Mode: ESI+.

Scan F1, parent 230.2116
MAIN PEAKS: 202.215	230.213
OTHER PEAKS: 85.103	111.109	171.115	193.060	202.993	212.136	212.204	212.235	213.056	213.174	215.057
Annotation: Mass differences fit CO to 202.215. Formula candidates: C13H28NO2+, score 0.34. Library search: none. Eluted at 5.2 min.

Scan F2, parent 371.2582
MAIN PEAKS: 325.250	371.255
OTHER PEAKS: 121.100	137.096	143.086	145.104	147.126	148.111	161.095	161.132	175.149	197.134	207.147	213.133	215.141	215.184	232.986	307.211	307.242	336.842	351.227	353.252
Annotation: Ion formula C24H35O3+; adduct and structure open. Possibly formed in the source. Eluted at 5.1 min.

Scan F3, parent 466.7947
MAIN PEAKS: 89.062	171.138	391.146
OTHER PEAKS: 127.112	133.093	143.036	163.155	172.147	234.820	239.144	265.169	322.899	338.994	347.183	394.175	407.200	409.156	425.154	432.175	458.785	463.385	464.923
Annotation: Low-mass fragments fit 163.155 C6H19N4O+, 127.112 C8H15O+. Formula: undetermined. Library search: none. Eluted at 5.1 min.

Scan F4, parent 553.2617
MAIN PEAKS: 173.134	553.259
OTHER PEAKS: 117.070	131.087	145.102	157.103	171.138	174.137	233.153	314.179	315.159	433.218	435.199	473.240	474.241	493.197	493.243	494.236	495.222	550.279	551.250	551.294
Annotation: Best ion formula, uncertain: C26H42NaO11+. A better scan would help confirm this. Eluted at 5.1 min.

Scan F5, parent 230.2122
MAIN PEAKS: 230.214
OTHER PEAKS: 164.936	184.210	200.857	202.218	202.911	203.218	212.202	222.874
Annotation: Mass differences fit H2O to 212.202, CO to 202.218. Formula: undetermined. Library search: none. Eluted at 5.1 min.

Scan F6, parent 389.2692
MAIN PEAKS: 325.254	371.258 [C24H35O3+ loss of H2O]
OTHER PEAKS: 131.084	133.101	143.085	145.101 [C11H13+]	147.117 [C11H15+]	149.132 [C11H17+]	159.117 [C12H15+]	169.100 [C13H13+]	171.119	199.149	227.141	243.142	307.242 [C23H31+ loss of CH6O4]	326.251	335.238	336.240	353.248 [C24H33O2+ loss of 2 H2O]	354.250	372.260	389.269 [precursor]
Annotation: [M+H]+ of C24H36O4; a weak lead is 3,12-Diketocholanic acid, CC(CCC(=O)O)C1CCC2C3CCC4CC(=O)CCC4(C)C3CC(=O)C12C or something close to it. Likely class: Steroids and steroid derivatives. Confidence 0.51. Eluted at 5.1 min.
Chance of each structure for C24H36O4 [M+H]+: 3,12-Diketocholanic acid, CC(CCC(=O)O)C1CCC2C3CCC4CC(=O)CCC4(C)C3CC(=O)C12C (0.32) | 7,12-Dioxo-5beta-cholan-24-oic acid, CC(CCC(=O)O)C1CCC2C3C(=O)CC4CCCCC4(C)C3CC(=O)C12C (0.05) | something else (0.63)

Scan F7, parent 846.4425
MAIN PEAKS: 119.085 [C9H11+]	135.080 [C9H11O+]	415.213	416.211 [C16H34NO11+]	432.233 [C31H30NO+]
OTHER PEAKS: 120.087	147.067	215.128	281.138 [C15H21O5+]	417.222 [C31H29O+]	433.240 [C21H37O9+]	437.190 [C33H25O+]	628.783	843.377
Annotation: Best ion formula, uncertain: C48H64NO12+. This ion alone may not settle the call. Confidence 0.70. Eluted at 5.2 min.

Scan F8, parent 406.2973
MAIN PEAKS: 149.132 [C11H17+]	209.155	269.178	329.197	371.256 [C24H35O3+ loss of H2O + NH3]	389.269 [C24H37O4+ loss of NH3]	406.292 [precursor]
OTHER PEAKS: 79.052	95.088	121.101 [C9H13+]	157.104	177.129	189.166	197.135	267.204	325.254	327.217	335.241	353.244	354.250	372.267	390.270
Annotation: Likely formula C24H36O4 ([M+NH4]+, ion C24H40NO4+). Likely class: Steroids and steroid derivatives. A better scan would help confirm this. Confidence 0.92. Eluted at 5.1 min.
Chance of each structure for C24H36O4 [M+NH4]+: 3,12-Diketocholanic acid, CC(CCC(=O)O)C1CCC2C3CCC4CC(=O)CCC4(C)C3CC(=O)C12C (0.45) | 3,7-Diketocholanic acid, CC(CCC(=O)O)C1CCC2C3C(=O)CC4CC(=O)CCC4(C)C3CCC12C (0.07) | 3,6-Diketocholanic acid, CC(CCC(=O)O)C1CCC2C3CC(=O)C4CC(=O)CCC4(C)C3CCC12C (0.06) | CC(CCC(=O)O)C1CCC2C3C(=O)CC4CCCCC4(C)C3C(=O)CC12C (0.03) | something else (0.39)

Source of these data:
Organism: Homo sapiens
Instrument: maXis
Preparation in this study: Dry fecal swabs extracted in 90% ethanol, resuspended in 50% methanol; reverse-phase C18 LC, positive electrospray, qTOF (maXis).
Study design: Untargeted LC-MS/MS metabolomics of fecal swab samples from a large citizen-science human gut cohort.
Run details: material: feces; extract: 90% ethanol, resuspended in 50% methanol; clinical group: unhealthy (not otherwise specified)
Title: AmericanGut3K dataset
